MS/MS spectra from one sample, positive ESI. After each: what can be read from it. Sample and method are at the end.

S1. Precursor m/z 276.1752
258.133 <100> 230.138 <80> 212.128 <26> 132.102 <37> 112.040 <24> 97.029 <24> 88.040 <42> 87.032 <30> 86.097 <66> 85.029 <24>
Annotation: Reads as inorganic or metal-containing ion. This scan alone may not settle the call. Confidence 0.78. tR 0.4 min.

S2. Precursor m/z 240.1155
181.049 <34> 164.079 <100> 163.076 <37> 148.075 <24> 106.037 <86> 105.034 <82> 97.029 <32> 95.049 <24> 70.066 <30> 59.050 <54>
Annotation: Reads as metal adduct ion. This scan alone may not settle the call. Confidence 0.69. tR 0.5 min.

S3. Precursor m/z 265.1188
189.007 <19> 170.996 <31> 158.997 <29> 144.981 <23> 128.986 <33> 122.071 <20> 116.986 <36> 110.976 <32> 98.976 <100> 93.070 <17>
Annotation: The ion is C13H17N2O4+. This scan alone may not settle the call. Much of the strong signal is not assigned to this ion. tR 0.5 min.

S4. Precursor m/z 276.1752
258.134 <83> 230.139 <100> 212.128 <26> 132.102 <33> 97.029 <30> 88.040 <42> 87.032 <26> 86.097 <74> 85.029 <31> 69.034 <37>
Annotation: Reads as inorganic or metal-containing ion. This scan alone may not settle the call. Confidence 0.78. tR 0.5 min.

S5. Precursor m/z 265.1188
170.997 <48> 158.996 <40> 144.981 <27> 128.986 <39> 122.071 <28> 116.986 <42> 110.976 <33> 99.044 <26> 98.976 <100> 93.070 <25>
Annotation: The ion is C13H17N2O4+. This scan alone may not settle the call. tR 0.5 min.

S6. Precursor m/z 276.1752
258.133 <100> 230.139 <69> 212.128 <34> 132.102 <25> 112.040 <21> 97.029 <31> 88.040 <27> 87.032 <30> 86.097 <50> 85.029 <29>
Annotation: Reads as inorganic or metal-containing ion. This scan alone may not settle the call. Confidence 0.78. tR 0.5 min.

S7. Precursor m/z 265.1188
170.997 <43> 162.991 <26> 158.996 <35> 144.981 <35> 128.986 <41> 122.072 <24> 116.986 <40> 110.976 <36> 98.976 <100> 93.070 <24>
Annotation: The ion is C13H17N2O4+. This scan alone may not settle the call. tR 0.5 min.

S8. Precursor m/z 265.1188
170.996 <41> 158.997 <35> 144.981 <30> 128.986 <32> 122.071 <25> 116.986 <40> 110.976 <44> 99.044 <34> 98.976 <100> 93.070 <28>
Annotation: The ion is C13H17N2O4+. This scan alone may not settle the call. tR 0.5 min.

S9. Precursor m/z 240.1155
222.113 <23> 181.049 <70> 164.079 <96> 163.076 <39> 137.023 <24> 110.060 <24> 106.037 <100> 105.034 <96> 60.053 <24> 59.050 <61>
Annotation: Small ions: 59.050 C3H7O+. tR 0.5 min.

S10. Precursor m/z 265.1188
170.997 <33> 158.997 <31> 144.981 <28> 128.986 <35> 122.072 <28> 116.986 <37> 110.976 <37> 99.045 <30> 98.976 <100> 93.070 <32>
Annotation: The ion is C13H17N2O4+. This scan alone may not settle the call. Confidence 0.91. tR 0.5 min.
Assigned peaks: 93.070 = C7H9+; 99.045 = C5H7O2+; 122.072 = C8H10O+•

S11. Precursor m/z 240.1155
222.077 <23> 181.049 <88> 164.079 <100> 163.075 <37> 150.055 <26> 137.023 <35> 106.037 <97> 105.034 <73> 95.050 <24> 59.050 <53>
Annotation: Small ions: 59.050 C3H7O+. tR 0.5 min.

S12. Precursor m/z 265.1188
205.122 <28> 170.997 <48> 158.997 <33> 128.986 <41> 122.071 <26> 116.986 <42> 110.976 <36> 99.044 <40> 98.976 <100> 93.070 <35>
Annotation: The ion is C13H17N2O4+. This scan alone may not settle the call. Confidence 0.91. tR 0.5 min.
Assigned peaks: 93.070 = C7H9+; 99.044 = C5H7O2+

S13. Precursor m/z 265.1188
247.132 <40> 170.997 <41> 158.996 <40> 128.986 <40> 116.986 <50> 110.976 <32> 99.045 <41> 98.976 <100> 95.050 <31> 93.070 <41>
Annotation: The ion is C13H17N2O4+. This scan alone may not settle the call. Confidence 0.91. tR 0.5 min.
Assigned peaks: 93.070 = C7H9+; 95.050 = C6H7O+; 99.045 = C5H7O2+

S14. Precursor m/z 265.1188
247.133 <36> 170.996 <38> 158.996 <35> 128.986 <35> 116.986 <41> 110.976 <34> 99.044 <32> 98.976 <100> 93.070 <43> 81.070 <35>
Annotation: The ion is C13H17N2O4+. This scan alone may not settle the call. Confidence 0.91. tR 0.5 min.
Assigned peaks: 81.070 = C6H9+; 93.070 = C7H9+; 99.044 = C5H7O2+

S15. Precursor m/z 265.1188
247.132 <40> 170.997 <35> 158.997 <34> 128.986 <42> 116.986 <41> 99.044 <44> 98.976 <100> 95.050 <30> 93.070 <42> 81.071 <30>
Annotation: The ion is C13H17N2O4+. This scan alone may not settle the call. Confidence 0.91. tR 0.5 min.
Assigned peaks: 81.071 = C6H9+; 93.070 = C7H9+; 95.050 = C6H7O+; 99.044 = C5H7O2+

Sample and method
Source given for the study: chemicals
Acquired on: Q Exactive Plus
Time: 10080 min
Material: cyclobenzaprine
Dose: 0.00001 uM
Setting: Metal surface
Project: Swabbing Project Massive Documents data
